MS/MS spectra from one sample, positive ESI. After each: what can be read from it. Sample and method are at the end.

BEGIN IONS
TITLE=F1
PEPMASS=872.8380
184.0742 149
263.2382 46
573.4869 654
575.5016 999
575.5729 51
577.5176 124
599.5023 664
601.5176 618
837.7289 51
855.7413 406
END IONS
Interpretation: Best ion formula, uncertain: C57H110NO4+. This ion alone may not settle the call. Retention 11.3 min.

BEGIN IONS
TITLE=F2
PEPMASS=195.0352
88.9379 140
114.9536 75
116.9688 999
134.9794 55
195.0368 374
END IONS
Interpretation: Likely inorganic or metal-containing ion. Retention 11.0 min.

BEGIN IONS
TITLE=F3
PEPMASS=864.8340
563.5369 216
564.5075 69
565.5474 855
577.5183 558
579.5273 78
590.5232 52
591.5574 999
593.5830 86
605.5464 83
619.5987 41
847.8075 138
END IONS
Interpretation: Best ion formula, uncertain: C55H110NO5+. Retention 11.3 min.

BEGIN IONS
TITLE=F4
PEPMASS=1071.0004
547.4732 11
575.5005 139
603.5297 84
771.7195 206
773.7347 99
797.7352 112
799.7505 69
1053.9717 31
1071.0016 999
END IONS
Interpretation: Best ion formula, uncertain: C69H132NO6+. Retention 12.3 min.
Annotated peaks: 771.7195: C51H95O4+ | 773.7347: C51H97O4+ | 797.7352: C53H97O4+ | 799.7505: C53H99O4+ | 1053.9717: C69H129O6+ (loss of NH3) | 1071.0016: C69H132NO6+ precursor

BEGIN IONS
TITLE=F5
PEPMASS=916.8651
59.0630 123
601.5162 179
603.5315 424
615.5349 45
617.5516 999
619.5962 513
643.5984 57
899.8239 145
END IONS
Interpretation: Best ion formula, uncertain: C59H114NO5+. Retention 11.3 min.
Annotated peaks: 603.5315: C39H71O4+ | 617.5516: C40H73O4+ | 643.5984: C43H79O3+

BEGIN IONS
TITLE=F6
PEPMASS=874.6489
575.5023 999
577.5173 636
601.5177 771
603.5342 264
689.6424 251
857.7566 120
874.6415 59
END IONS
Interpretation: Best ion formula, uncertain: C48H93NO10P+. Retention 12.0 min.
Annotated peaks: 575.5023: C37H67O4+ | 577.5173: C37H69O4+ | 601.5177: C39H69O4+ | 603.5342: C39H71O4+ | 689.6424: C45H85O4+

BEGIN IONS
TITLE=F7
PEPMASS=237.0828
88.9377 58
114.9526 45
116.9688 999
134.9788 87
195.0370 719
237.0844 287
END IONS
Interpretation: Likely calcium adduct ion: CaC8H21O3S+. Retention 11.0 min.

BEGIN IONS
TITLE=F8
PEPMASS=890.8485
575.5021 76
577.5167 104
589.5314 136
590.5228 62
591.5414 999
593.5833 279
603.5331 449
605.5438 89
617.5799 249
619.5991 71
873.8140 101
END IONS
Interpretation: Ion formula C57H112NO5+; adduct and structure open. This scan alone may not settle the call. Retention 11.3 min.

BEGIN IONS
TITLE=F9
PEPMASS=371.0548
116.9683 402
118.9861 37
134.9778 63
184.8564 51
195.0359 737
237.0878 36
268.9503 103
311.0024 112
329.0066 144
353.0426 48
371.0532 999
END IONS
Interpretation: Likely metal adduct ion. This scan alone may not settle the call. Retention 11.0 min.

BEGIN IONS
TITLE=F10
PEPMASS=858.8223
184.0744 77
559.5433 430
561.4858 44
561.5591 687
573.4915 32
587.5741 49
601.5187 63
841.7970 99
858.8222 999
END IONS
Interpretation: Losses from the precursor: NH3 to 841.7970. No formula scored well. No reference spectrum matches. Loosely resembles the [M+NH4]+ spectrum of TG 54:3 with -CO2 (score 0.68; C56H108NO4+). Retention 11.3 min.

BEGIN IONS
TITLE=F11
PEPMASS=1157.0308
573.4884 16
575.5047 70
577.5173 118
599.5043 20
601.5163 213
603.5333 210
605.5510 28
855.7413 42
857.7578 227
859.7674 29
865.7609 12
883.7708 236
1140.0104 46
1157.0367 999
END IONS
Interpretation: Likely formula C73H134O8 ([M+NH4]+, ion C73H138NO8+). Retention 11.5 min.

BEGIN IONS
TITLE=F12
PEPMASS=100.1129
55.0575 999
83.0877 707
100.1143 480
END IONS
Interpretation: Ion formula C6H14N+; adduct and structure open. Retention 12.0 min.

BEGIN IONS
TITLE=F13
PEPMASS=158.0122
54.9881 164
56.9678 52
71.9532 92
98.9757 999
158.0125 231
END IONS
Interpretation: Likely inorganic or metal-containing ion. Retention 12.1 min.

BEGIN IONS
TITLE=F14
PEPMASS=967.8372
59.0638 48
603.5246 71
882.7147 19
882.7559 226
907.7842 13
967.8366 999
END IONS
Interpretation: Best ion formula, uncertain: C61H111N2O6+. This ion alone may not settle the call. Retention 10.6 min.
Annotated peaks: 603.5246: C38H69NO4+• | 882.7559: C56H100NO6+ (loss of C5H11N) | 907.7842: C58H103N2O5+ (loss of C3H8O) | 967.8366: C61H111N2O6+ precursor

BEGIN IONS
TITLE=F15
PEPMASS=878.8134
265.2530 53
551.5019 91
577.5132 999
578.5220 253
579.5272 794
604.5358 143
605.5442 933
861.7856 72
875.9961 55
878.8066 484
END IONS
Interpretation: Ion formula C55H108NO6+; adduct and structure open. This scan alone may not settle the call. Much of the strong signal is not assigned to this ion. Retention 10.8 min.

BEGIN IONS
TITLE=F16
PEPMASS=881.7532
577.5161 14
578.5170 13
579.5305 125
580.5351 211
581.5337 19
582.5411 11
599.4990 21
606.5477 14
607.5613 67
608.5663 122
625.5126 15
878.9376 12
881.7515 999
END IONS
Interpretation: Ion formula C55H102NaO6+; adduct and structure open. This scan alone may not settle the call. Retention 11.0 min.

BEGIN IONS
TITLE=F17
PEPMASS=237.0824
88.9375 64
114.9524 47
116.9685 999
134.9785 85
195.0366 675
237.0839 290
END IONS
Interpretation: Likely calcium adduct ion: CaC8H21O3S+. Retention 11.5 min.

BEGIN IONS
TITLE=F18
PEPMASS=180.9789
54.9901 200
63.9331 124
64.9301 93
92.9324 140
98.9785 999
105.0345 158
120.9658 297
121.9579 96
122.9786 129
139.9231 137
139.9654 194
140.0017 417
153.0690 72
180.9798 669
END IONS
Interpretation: Likely inorganic or metal-containing ion. Retention 12.3 min.

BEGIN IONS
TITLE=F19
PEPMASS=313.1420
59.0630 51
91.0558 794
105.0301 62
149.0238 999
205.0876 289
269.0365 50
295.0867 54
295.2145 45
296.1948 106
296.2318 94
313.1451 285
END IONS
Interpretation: Best ion formula, uncertain: C19H21O4+. This spectrum alone may not be enough to confirm it. Retention 11.9 min.

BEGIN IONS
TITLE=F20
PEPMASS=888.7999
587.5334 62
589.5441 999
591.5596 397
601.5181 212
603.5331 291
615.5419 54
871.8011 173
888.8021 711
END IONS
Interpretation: Best ion formula, uncertain: C56H106NO6+. Retention 11.0 min.
Annotated peaks: 601.5181: C39H69O4+ | 603.5331: C39H71O4+ | 871.8011: C56H105NO5+• | 888.8021: C56H106NO6+ precursor

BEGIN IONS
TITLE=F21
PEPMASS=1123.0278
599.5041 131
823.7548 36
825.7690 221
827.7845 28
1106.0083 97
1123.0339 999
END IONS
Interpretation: Best ion formula, uncertain: C73H136NO6+. Retention 12.5 min.
Annotated peaks: 823.7548: C55H99O4+ | 825.7690: C55H101O4+ | 827.7845: C55H103O4+ | 1106.0083: C73H133O6+ (loss of NH3) | 1123.0339: C73H136NO6+ precursor

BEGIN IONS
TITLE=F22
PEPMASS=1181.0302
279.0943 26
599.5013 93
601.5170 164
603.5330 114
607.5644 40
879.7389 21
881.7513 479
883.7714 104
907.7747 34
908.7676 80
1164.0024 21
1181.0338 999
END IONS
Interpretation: Best ion formula, uncertain: C75H138NO8+. Retention 11.3 min.
Annotated peaks: 879.7389: C57H99O6+ | 881.7513: C56H99NO6+• | 883.7714: C57H103O6+ | 907.7747: C59H103O6+ | 908.7676: C58H102NO6+ | 1181.0338: C75H138NO8+ precursor

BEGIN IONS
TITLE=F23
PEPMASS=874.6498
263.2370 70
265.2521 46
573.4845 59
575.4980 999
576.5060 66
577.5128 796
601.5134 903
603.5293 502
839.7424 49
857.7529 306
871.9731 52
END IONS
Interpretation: Best ion formula, uncertain: C48H93NO10P+. Retention 11.0 min.
Annotated peaks: 263.2370: C18H31O+ | 265.2521: C18H33O+ | 573.4845: C37H65O4+

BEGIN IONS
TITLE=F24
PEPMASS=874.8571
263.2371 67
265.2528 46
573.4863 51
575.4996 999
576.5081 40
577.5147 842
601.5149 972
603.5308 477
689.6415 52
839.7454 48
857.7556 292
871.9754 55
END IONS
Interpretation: Best ion formula, uncertain: C57H112NO4+. This ion alone may not settle the call. Much of the strong signal is not assigned to this ion. Retention 11.6 min.

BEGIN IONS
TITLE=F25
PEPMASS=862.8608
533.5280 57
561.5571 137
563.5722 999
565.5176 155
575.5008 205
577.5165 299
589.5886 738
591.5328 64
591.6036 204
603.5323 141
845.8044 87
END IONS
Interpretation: No formula scored well. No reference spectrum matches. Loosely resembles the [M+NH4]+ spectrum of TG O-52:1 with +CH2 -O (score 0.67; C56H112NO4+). Retention 11.7 min.

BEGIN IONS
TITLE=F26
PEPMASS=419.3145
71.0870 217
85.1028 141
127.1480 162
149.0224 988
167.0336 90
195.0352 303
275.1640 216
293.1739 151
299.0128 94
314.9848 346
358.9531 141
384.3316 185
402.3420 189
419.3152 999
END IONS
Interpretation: [M+H]+ of C26H42O4; probably Diisononyl phthalate, CC(C)CCCCCCOC(=O)c1ccccc1C(=O)OCCCCCCC(C)C or a near isomer. Retention 12.5 min.

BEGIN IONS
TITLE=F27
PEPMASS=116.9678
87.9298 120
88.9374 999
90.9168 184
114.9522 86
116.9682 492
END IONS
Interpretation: Likely inorganic or metal-containing ion. Retention 12.4 min.

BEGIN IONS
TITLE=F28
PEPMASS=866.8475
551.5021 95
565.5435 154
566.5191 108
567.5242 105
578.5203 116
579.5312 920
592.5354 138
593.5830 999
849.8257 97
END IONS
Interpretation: Best ion formula, uncertain: C55H112NO5+. This scan alone may not settle the call. Retention 11.5 min.

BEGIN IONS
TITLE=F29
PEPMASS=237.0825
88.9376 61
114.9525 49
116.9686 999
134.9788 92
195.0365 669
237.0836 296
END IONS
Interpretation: Likely calcium adduct ion: CaC8H21O3S+. Retention 12.5 min.

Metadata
Organism: Mus musculus
Method: QTOF positive mode
Genotype: wild type
Treatment: high-fat diet (54% kcal lard)
Material: sciatic nerve
Time: 36 weeks of age
Strain: BL6 (C57BL/6J)
Study: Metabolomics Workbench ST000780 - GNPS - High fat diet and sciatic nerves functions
